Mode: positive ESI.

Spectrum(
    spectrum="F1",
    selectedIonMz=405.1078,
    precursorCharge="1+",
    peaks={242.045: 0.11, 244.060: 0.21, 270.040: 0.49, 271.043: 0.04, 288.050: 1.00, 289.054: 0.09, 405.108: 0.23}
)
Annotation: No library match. Tentative formulas, best first: C22H17N2O6+ (97% of fragment height); C14H21N4O8S+ (100% of fragment height); C20H19F2N2O3S+ (100% of fragment height). If right, neutral C22H16N2O6, [M+H]+. Assuming C22H17N2O6+: fragments: 288.050 C14H10NO6+, 270.040 C14H8NO5+, 244.060 C13H10NO4+, 242.045 C13H8NO4+. RT 4.1 min.

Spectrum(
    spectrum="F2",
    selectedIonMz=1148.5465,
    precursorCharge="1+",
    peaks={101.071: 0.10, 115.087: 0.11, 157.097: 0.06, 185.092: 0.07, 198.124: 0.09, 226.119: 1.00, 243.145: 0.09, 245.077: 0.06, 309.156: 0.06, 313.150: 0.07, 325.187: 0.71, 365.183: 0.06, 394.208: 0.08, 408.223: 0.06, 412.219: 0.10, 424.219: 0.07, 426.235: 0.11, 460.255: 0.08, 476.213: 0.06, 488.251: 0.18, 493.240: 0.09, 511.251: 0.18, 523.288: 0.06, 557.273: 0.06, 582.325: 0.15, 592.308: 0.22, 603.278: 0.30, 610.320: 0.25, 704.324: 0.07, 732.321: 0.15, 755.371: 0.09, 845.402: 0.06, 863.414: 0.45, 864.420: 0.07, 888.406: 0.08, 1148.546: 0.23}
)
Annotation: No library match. No formula scored well. Small ions: 157.097 C7H13N2O2+, 115.087 C5H11N2O+, 101.071 C4H9N2O+. RT 3.1 min.

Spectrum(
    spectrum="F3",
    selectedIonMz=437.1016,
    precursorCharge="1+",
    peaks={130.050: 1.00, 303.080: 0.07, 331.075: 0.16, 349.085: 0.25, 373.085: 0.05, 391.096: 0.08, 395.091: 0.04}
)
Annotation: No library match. Tentative formulas, best first: C19H21N2O8S+ (100% of fragment height). If right, neutral C19H20N2O8S, [M+H]+. Assuming C19H21N2O8S+: fragments: 395.091 C17H19N2O7S+, 391.096 C18H19N2O6S+, 373.085 C18H17N2O5S+, 349.085 C16H17N2O5S+, 331.075 C16H15N2O4S+, 303.080 C15H15N2O3S+, 130.050 C5H8NO3+. RT 3.2 min.

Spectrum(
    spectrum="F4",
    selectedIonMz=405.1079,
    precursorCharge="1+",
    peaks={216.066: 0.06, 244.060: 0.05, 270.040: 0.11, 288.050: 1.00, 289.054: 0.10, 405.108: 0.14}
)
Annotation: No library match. Tentative formulas, best first: C22H17N2O6+ (100% of fragment height); C14H21N4O8S+ (100% of fragment height); C20H19F2N2O3S+ (100% of fragment height). If right, neutral C22H16N2O6, [M+H]+. Assuming C22H17N2O6+: fragment formulas: 288.050 C14H10NO6+, 270.040 C14H8NO5+, 244.060 C13H10NO4+, 216.066 C12H10NO3+. RT 3.5 min.

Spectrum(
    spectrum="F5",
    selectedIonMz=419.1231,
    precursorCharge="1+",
    peaks={256.060: (0.65, "C14H10NO4+ (loss of C9H9NO2)"), 257.064: 0.06, 284.055: (0.49, "C15H10NO5+ (loss of C8H9NO)"), 302.066: (1.00, "C15H12NO6+ (loss of C8H7N)"), 303.069: 0.09}
)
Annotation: C23H19N2O6+; most likely C23H18N2O6 as [M+H]+. No structure assigned. Estimated probability 0.79. RT 4.6 min.

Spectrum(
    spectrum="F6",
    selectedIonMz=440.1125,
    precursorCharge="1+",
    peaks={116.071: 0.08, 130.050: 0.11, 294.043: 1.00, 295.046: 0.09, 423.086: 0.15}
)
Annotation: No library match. Tentative formulas, best first: C18H22N3O8S+ (91% of fragment height); C20H24Cl2N3O4+ (91% of fragment height). Assuming C18H22N3O8S+: peaks explained: 423.086 C18H19N2O8S+, 294.043 C13H12NO5S+, 130.050 C5H8NO3+, 116.071 C5H10NO2+. Mass differences fit NH3 to 423.086. RT 3.0 min.

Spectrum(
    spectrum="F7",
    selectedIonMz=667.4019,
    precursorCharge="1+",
    peaks={116.071: (0.12, "C5H10NO2+"), 169.134: (0.12, "C9H17N2O+"), 183.149: (0.08, "C10H19N2O+"), 197.128: (0.19, "C10H17N2O2+"), 211.144: (0.16, "C11H19N2O2+"), 229.118: 0.05, 229.155: (0.07, "C11H21N2O3+"), 243.134: 0.07, 276.087: 0.07, 292.202: (0.04, "C16H26N3O2+"), 310.213: (0.08, "C16H28N3O3+"), 326.171: (0.46, "C15H24N3O5+"), 411.260: 0.15, 421.245: 0.04, 439.255: (1.00, "C21H35N4O6+"), 440.259: 0.11, 524.344: (0.28, "C26H46N5O6+ (loss of C6H9NO3)"), 552.339: (0.29, "C27H46N5O7+ (loss of C5H9NO2)"), 667.403: (0.08, "precursor")}
)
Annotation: Tentative composition C32H55N6O9+. Estimated probability 0.84. RT 3.4 min.
Chance of each structure for C32H54N6O9 [M+H]+: 8% CCC(C)C(NC(=O)C1CCCN1C(=O)C(NC(=O)C(CCCCNC(=O)CCC(=O)O)NC(=O)C1CCCN1)C(C)CC)C(=O)O (in silico); 3% CCC(C)C(N)C(=O)N1CCCC1C(=O)NC(CC(=O)O)C(=O)NC(C(=O)NC(C(=O)N1CCCC1C(=O)O)C(C)CC)C(C)CC (in silico); 89% other

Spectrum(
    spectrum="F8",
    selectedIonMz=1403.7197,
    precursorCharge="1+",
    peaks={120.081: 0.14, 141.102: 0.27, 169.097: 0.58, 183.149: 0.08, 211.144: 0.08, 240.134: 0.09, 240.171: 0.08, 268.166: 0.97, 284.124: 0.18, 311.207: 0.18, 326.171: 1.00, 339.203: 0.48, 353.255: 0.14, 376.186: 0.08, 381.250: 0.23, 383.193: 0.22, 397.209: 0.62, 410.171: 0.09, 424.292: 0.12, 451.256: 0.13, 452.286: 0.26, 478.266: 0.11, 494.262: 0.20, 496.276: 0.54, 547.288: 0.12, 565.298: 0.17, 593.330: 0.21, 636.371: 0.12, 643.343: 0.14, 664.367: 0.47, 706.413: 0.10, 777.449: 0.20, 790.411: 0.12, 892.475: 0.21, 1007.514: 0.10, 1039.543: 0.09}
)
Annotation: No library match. No formula scored well. Small ions: 169.097 C8H13N2O2+, 120.081 C8H10N+. RT 4.6 min.

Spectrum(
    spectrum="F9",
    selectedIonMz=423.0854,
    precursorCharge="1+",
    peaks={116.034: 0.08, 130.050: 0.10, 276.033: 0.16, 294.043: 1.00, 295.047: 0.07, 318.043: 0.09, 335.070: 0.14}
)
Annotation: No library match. Tentative formulas, best first: C18H19N2O8S+ (100% of fragment height). If right, neutral C18H18N2O8S, [M+H]+. Assuming C18H19N2O8S+: assigned ions: 335.070 C15H15N2O5S+, 318.043 C15H12NO5S+, 294.043 C13H12NO5S+, 276.033 C13H10NO4S+, 130.050 C5H8NO3+, 116.034 C4H6NO3+. Mass differences fit C5H7NO3 to 294.043. RT 3.2 min.

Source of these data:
Organism or sample type: Streptomyces sp.
Instrument: Q Exactive
Preparation in this study: Strains grown 14 days at 28 C on solid ISP-2 in 96-deep-well plates, extracted with methanol by sonication, dried, redissolved in 50% methanol. Kinetex C18 UHPLC, Q Exactive, positive mode DDA.
Extract: methanol
Method: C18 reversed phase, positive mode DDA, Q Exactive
Medium: ISP-2 agar
Time: 14 days
Material: culture extract
Dataset: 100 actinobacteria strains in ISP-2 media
